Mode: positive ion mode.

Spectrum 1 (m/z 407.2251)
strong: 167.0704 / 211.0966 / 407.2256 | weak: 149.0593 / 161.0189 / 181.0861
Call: No formula scored well. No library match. It comes off at 32 s.

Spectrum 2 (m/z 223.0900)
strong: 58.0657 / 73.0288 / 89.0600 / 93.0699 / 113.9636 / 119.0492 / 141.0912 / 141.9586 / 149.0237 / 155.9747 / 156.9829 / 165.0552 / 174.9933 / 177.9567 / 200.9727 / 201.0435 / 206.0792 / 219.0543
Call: Small ions: 93.0699 C7H9+, 58.0657 C3H8N+. No formula scored well. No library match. It comes off at 45 s.

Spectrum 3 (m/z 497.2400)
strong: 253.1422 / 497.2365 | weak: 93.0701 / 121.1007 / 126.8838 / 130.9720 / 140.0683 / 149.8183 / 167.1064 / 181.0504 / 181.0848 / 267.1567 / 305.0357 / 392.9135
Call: Small ions: 121.1007 C9H13+, 93.0701 C7H9+. No formula scored well. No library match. It comes off at 118 s.

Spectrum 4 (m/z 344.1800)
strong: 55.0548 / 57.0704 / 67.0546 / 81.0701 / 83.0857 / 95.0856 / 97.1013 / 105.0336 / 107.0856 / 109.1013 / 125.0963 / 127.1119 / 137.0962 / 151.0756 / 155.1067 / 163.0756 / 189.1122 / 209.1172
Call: Small ions: 109.1013 C8H13+, 107.0856 C8H11+, 97.1013 C7H13+, 95.0856 C7H11+, 83.0857 C6H11+, 81.0701 C6H9+, 67.0546 C5H7+, 57.0704 C4H9+, 55.0548 C4H7+. No formula scored well. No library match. It comes off at 228 s.

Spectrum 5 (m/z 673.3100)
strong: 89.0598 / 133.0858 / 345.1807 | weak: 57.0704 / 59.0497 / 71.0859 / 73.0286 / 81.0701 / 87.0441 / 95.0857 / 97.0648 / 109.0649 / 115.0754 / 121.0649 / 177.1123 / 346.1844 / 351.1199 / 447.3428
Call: Small ions: 95.0857 C7H11+, 89.0598 C4H9O2+, 87.0441 C4H7O2+, 81.0701 C6H9+, 73.0286 C3H5O2+, 71.0859 C5H11+, 59.0497 C3H7O+, 57.0704 C4H9+. Often a marker: 89.0598 (polyethylene glycol unit); isomers are possible. No formula scored well. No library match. It comes off at 247 s.

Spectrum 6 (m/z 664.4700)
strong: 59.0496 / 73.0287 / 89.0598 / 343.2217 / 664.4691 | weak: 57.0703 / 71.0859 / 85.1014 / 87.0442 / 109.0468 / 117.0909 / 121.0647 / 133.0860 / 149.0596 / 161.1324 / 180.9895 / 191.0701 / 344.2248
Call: Small ions: 161.1324 C12H17+, 89.0598 C4H9O2+, 87.0442 C4H7O2+, 85.1014 C6H13+, 73.0287 C3H5O2+, 71.0859 C5H11+, 59.0496 C3H7O+, 57.0703 C4H9+. Often a marker: 89.0598 (polyethylene glycol unit); isomers are possible. No formula scored well. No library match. It comes off at 284 s.

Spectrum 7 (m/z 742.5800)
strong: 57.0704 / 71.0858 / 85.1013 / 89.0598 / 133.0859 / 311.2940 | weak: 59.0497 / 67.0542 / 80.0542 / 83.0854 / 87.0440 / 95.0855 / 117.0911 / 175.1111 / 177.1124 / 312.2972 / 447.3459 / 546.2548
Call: Small ions: 89.0598 C4H9O2+, 87.0440 C4H7O2+, 85.1013 C6H13+, 71.0858 C5H11+, 59.0497 C3H7O+, 57.0704 C4H9+. Often a marker: 89.0598 (polyethylene glycol unit); isomers are possible. Candidate ion formulas, none certain: C42H80NO9+ 0.40. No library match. It comes off at 335 s.

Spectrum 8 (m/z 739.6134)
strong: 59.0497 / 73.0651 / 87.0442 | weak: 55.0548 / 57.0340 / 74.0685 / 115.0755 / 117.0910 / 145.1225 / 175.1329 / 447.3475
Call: Small ions: 87.0442 C4H7O2+, 59.0497 C3H7O+, 57.0340 C3H5O+, 55.0548 C4H7+. Candidate ion formulas, none certain: C44H83O8+ 0.19. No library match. It comes off at 350 s.

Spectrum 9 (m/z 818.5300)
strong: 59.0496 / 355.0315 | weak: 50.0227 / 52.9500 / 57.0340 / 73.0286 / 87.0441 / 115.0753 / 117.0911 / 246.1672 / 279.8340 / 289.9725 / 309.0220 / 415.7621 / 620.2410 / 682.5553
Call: Small ions: 87.0441 C4H7O2+, 73.0286 C3H5O2+, 59.0496 C3H7O+, 57.0340 C3H5O+. No formula scored well. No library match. It comes off at 351 s.

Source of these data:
Source: Homo sapiens
Acquired on: Q Exactive
Time: day 5
Material: oral cavity swab
Method: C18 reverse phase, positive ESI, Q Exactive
Extract: ethanol-water (9:1)
Keywords: SEED, untargeted metabolomics, fecal
Repository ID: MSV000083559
